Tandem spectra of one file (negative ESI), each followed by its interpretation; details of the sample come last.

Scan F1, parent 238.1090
Major	137.098 [C9H13O-], 138.091 [C8H12NO-], 138.101
Minor	57.036, 59.033, 79.884, 93.090, 97.064, 111.083, 128.018, 146.024, 148.902, 162.974, 175.146, 178.101, 185.979, 191.106, 194.118 [C11H16NO2- (loss of CO2)], 194.146, 195.901, 230.093, 233.004
Interpretation: Tentative composition C12H16NO4-. Confidence 0.57. Retention 7.0 min. Energy setting: 15.

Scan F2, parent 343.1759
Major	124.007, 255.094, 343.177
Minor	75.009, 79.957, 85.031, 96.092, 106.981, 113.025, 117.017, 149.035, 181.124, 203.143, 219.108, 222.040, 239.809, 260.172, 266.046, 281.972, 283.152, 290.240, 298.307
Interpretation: Tentative composition C17H27O7-. Retention 7.1 min. Energy setting: 15.

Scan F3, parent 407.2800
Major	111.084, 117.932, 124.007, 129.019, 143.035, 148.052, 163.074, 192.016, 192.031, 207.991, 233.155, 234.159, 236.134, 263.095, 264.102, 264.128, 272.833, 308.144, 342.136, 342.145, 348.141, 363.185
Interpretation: Tentative composition C24H39O5-. Some main peaks are unassigned, so the spectrum may be mixed. Retention 7.5 min. Energy setting: 15.

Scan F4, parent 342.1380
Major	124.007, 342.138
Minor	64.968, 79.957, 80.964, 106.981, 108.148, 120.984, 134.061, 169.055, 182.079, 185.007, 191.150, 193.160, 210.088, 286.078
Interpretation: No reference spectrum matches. Ranked ion formulas (unconfirmed): C16H24NO5S- (score 0.74, explains 89%). The first would be C16H25NO5S as [M-H]-. Under C16H24NO5S-: main product ions: 124.007 C2H6NO3S-, 106.981 C2H3O3S-, 80.964 HO3S-. Retention 7.7 min. Energy setting: 15.

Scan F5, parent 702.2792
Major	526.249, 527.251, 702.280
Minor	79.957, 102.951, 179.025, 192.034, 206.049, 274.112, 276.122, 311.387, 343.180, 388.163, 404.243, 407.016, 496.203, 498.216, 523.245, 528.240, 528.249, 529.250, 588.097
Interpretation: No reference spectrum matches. Ranked ion formulas (unconfirmed): C32H48NO14S- (score 0.29, explains 89%); C39H46NO7P2- (score 0.29, explains 92%); C32H50NO12P2- (score 0.28, explains 92%). Precursor loses C6H8O6 to 526.249. Retention 7.8 min. Energy setting: 15.

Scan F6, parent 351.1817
Major	191.145 [C13H19O-], 279.196 [C17H27O3- (loss of C2O3)], 351.182 [C19H27O6- (precursor)]
Minor	85.067 [C5H9O-], 87.044 [C4H7O2-], 123.081 [C8H11O-], 154.897, 162.106, 165.129 [C11H17O-], 189.129 [C13H17O-], 194.053, 221.154 [C14H21O2-], 222.156, 243.142, 244.101, 261.184 [C17H25O2- (loss of C2H2O4)], 273.076, 274.082, 275.776, 280.199, 281.200, 341.028
Interpretation: Tentative composition C19H27O6-. Confidence 0.57. Retention 7.8 min. Energy setting: 15.

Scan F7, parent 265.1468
Major	96.960 [HO4S-], 265.147 [C12H25O4S- (precursor)]
Minor	60.985, 62.093, 79.956, 95.953, 98.957, 105.053, 109.872, 127.079, 133.029, 137.098, 154.894, 155.071, 182.046, 191.072, 192.022, 222.036, 247.132, 247.142, 248.140, 259.812
Interpretation: Tentative composition C12H25O4S-. Likely class: Organic sulfuric acids and derivatives. Confidence 0.69. Retention 7.9 min. Energy setting: 15.
Ranked candidates for C12H26O4S [M-H]-: Dodecyl sulfate, CCCCCCCCCCCCOS(=O)(=O)O: 0.24; 2-butyloctyl hydrogen sulfate, CCCCCCC(CCCC)COS(=O)(=O)O: 0.05; 7-methylundecyl hydrogen sulfate, CCCCC(C)CCCCCCOS(=O)(=O)O: 0.04; none of these: 0.67

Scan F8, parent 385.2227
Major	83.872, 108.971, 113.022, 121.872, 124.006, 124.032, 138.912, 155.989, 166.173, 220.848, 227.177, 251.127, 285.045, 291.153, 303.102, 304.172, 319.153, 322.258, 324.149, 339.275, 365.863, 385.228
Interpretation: Tentative composition C20H33O7-. A better scan would help confirm this. Some main peaks are unassigned, so the spectrum may be mixed. Retention 7.9 min. Energy setting: 15.

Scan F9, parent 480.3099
Major	152.997 [C3H6O5P-], 255.234 [C16H31O2-], 256.236, 415.223
Minor	78.959 [O3P-], 96.961, 134.984, 148.038, 162.063, 212.047 [C9H11NO3P-], 239.969, 265.110, 278.817, 279.226, 279.234 [C18H31O2-], 280.240, 288.162, 300.058, 300.107, 326.993, 395.026, 437.265 [C21H42O7P- (loss of C2H5N)]
Interpretation: Tentative composition C23H47NO7P-. Confidence 0.57. Retention 8.7 min. Energy setting: 15.
Ranked candidates for C23H48NO7P [M-H]-: CCCCCCCCCCCCCCCC(=O)OCC(O)COP(=O)(O)OCCN(C)C: 0.38; CCCCCCCCCCCCCCCC(=O)OC(COCC)COP(=O)(O)OCCN: 0.04; none of these: 0.58

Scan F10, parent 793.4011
Major	631.386, 632.388, 673.395 [C38H57O10-], 674.399, 793.402 [C41H61O15- (precursor)]
Minor	74.079, 240.003, 264.086, 285.850, 329.353, 445.860, 453.336, 454.338, 455.350 [C30H47O3-], 455.357, 509.367, 547.010, 558.988, 614.394, 631.364 [C39H51O7-], 633.375, 675.403
Interpretation: Tentatively Betavulgaroside IV, CC1(C)CCC2(C(=O)O)CCC3(C)C(=CCC4C5(C)CCC(OC6OC(C(=O)O)C(O)C(OC(OCC(=O)O)C(O)C(=O)O)C6O)C(C)(C)C5CCC43C)C2C1 or a related isomer (C41H62O15, [M-H]-). Likely class: Prenol lipids. Confidence 0.64. Retention 8.7 min. Energy setting: 15.
Ranked candidates for C41H62O15 [M-H]-: Betavulgaroside IV, CC1(C)CCC2(C(=O)O)CCC3(C)C(=CCC4C5(C)CCC(OC6OC(C(=O)O)C(O)C(OC(OCC(=O)O)C(O)C(=O)O)C6O)C(C)(C)C5CCC43C)C2C1: 0.64; none of these: 0.36

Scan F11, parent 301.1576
Major	78.959 [O3P-], 96.969 [H2O4P-]
Minor	94.932, 95.962, 97.979, 103.030, 109.966, 110.057, 116.083, 124.112, 136.993, 155.057, 163.037, 170.831, 202.254, 213.017, 253.980, 270.006, 272.144, 282.252, 298.727, 301.157 [C15H26O4P- (precursor)]
Interpretation: Tentative composition C15H26O4P-. Confidence 0.59. Retention 8.9 min. Energy setting: 15.
Ranked candidates for C15H27O4P [M-H]-: farnesyl monophosphate, CC(C)=CCCC(C)=CCCC(C)=CCOP(=O)(O)O: 0.15; CC1=CCC2C(C)(C)CCCC2(C)C1COP(=O)(O)O: 0.04; C=CC(C)(CCC=C(C)CCC=C(C)C)OP(=O)(O)O: 0.03; none of these: 0.78

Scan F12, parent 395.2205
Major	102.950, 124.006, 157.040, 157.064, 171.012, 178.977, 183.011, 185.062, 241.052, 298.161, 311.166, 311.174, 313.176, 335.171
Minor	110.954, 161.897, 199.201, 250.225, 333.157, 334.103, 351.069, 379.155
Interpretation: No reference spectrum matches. No confident formula. Retention 9.4 min. Energy setting: 15.

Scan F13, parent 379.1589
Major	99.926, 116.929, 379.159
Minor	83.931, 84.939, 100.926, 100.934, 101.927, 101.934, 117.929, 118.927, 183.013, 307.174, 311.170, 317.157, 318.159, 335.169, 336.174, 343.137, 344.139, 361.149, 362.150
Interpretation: Likely metal adduct ion. Confidence 0.55. Retention 9.5 min. Energy setting: 15.

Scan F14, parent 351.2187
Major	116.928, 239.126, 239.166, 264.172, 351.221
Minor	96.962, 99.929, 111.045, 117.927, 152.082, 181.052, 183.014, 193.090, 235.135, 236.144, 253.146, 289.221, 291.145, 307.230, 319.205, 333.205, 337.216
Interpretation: Tentative composition C20H31O5-. Retention 9.5 min. Energy setting: 15.

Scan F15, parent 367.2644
Major	205.160 [C14H21O-], 367.264 [C25H35O2- (precursor)]
Minor	70.959, 99.925, 100.934, 116.926, 116.930, 134.072, 137.026, 141.981, 149.097 [C10H13O-], 150.099, 151.040, 183.013, 206.166, 229.890, 276.743, 311.168, 319.243 [C24H31- (loss of CH4O2)], 325.155, 325.181, 349.150
Interpretation: Tentative composition C25H35O2-. Confidence 0.79. Retention 9.6 min. Energy setting: 15.

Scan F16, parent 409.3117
Major	409.312 [C28H41O2- (precursor)]
Minor	111.090, 118.935, 119.088, 129.055, 315.751, 319.207, 335.238 [C24H31O- (loss of C4H10O)], 336.241, 337.216 [C23H29O2- (loss of C5H12)], 337.222, 351.232 [C24H31O2- (loss of C4H10)], 386.886, 393.281 [C27H37O2- (loss of CH4)]
Interpretation: A weak lead: FA 28:7, C28H42O2, [M-H]-. Confidence 0.64. Retention 10.3 min. Energy setting: 15.

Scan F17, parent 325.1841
Major	119.051 [C8H7O-], 183.012 [C8H7O3S-], 197.029 [C9H9O3S-], 325.184 [C18H29O3S- (precursor)]
Minor	93.033, 108.972, 116.928, 124.007, 131.037, 144.071, 170.006, 181.183, 184.015, 184.024, 185.006, 190.992, 197.034, 199.023, 211.047, 225.059 [C11H13O3S-], 239.075 [C12H15O3S- (loss of C6H14)], 311.240
Interpretation: Likely formula C18H30O3S ([M-H]-, ion C18H29O3S-). A better scan would help confirm this. Confidence 0.91. Retention 10.8 min. Energy setting: 15.

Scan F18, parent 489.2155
Major	421.227, 422.228
Minor	80.965 [HO3S-], 88.030, 134.891, 180.939, 183.840, 238.833, 248.036, 268.966, 274.972, 283.903, 289.755, 301.078, 309.808, 318.745, 345.969, 385.190, 418.190, 423.231, 427.807, 449.072
Interpretation: Likely formula C20H38O7S ([M-H+HCOONa]-, ion C21H38NaO9S-). Likely class: Fatty Acyls. Another ion of the same compound would help confirm this. Confidence 0.90. Retention 11.2 min. Energy setting: 15.

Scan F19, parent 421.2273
Major	421.228 [C20H37O7S- (precursor)]
Minor	52.069, 80.965 [HO3S-], 82.960, 96.961 [HO4S-], 110.906, 124.986, 143.832, 166.150, 167.904, 197.118 [C11H17O3-], 218.977, 253.061, 253.171, 256.154, 281.120, 291.091 [C12H19O6S-], 293.206, 331.819, 351.356, 353.196 [C19H29O6- (loss of CH8OS)], 394.792
Interpretation: Likely formula C20H38O7S ([M-H]-, ion C20H37O7S-). Likely class: Fatty Acyls. Confidence 0.85. Retention 11.3 min. Energy setting: 15.
Ranked candidates for C20H38O7S [M-H]-: Docusate, CCCCC(CC)COC(=O)CC(C(=O)OCC(CC)CCCC)S(=O)(=O)O: 0.32; 1,4-dioctoxy-1,4-dioxobutane-2-sulfonic acid, CCCCCCCCOC(=O)CC(C(=O)OCCCCCCCC)S(=O)(=O)O: 0.09; 1,4-di(octan-2-yloxy)-1,4-dioxobutane-2-sulfonic acid, CCCCCCC(C)OC(=O)CC(C(=O)OC(C)CCCCCC)S(=O)(=O)O: 0.05; 1,4-di(octan-3-yloxy)-1,4-dioxobutane-2-sulfonic acid, CCCCCC(CC)OC(=O)CC(C(=O)OC(CC)CCCCC)S(=O)(=O)O: 0.04; 4-hexadecoxy-4-oxo-2-sulfobutanoic acid, CCCCCCCCCCCCCCCCOC(=O)CC(C(=O)O)S(=O)(=O)O: 0.04; none of these: 0.46

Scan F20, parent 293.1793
Major	96.960 [HO4S-], 293.180 [C14H29O4S- (precursor)]
Minor	68.084, 75.008 [C2H3O3-], 78.106, 79.957, 87.010 [C3H3O3-], 100.934, 105.952, 106.071, 109.943, 120.990, 132.022, 133.866, 158.082, 164.144, 183.043, 199.985, 214.102, 227.047, 238.032, 287.050
Interpretation: Likely formula C14H30O4S ([M-H]-, ion C14H29O4S-). Likely class: Organic sulfuric acids and derivatives. Confidence 0.85. Retention 11.8 min. Energy setting: 15.
Ranked candidates for C14H30O4S [M-H]-: sodium-tetradecyl-sulfate, CCCCC(CC)CCC(CC(C)C)OS(=O)(=O)O: 0.23; Myristyl sulfate, CCCCCCCCCCCCCCOS(=O)(=O)O: 0.22; 7-methyltridecyl hydrogen sulfate, CCCCCCC(C)CCCCCCOS(=O)(=O)O: 0.07; 12-methyltridecyl hydrogen sulfate, CC(C)CCCCCCCCCCCOS(=O)(=O)O: 0.06; 3-methyltridecyl hydrogen sulfate, CCCCCCCCCCC(C)CCOS(=O)(=O)O: 0.04; none of these: 0.38

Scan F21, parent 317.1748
Major	152.048, 180.043, 205.049 [C11H9O4-], 205.086 [C12H13O3-], 220.111, 233.081 [C13H13O4- (loss of C6H12)], 248.105, 317.174 [C19H25O4- (precursor)]
Minor	69.934, 90.085, 111.042, 133.066 [C9H9O-], 135.044 [C8H7O2-], 139.036, 170.858, 180.074, 204.240, 205.090, 214.087, 249.105, 280.867, 293.115
Interpretation: Likely formula C19H26O4 ([M-H]-, ion C19H25O4-). A better scan would help confirm this. Confidence 0.71. The spectrum may be mixed. Retention 12.5 min. Energy setting: 15.
Ranked candidates for C19H26O4 [M-H]-: Cohulupone, CC(C)=CCC1(CC=C(C)C)C(=O)C(=O)C(C(=O)C(C)C)C1=O: 0.15; CC(C)=CCC1(CC=C(C)C)C(=O)C(O)=C(C(=O)C(C)C)C1=O: 0.04; none of these: 0.81

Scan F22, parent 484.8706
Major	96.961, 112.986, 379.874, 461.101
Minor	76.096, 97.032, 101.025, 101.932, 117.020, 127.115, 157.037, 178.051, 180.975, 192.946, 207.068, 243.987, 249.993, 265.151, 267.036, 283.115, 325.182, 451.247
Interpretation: Likely salt cluster ion: C7H7O14Na4K2-. A better scan would help confirm this. Confidence 0.76. Retention 12.8 min. Energy setting: 15.

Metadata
MS platform: Waters SYNAPT G2-S
